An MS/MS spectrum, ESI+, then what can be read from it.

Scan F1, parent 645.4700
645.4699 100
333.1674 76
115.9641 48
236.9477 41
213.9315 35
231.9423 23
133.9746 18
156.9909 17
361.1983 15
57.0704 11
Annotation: C37H66NaO7+; most likely C37H66O7 as [M+Na]+. No structure assigned. tR 6.7 min.

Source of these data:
Source: Homo sapiens
Instrument: Q Exactive
Study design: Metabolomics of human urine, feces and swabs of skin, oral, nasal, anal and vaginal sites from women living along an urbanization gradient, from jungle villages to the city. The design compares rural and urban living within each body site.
Run details: extract: ethanol-water (9:1); method: C18 positive ESI, Q Exactive; clinical group: healthy; material: vagina
Title: Amerindians UrbanizationGradient
Keywords: feces, urine, skin, urban
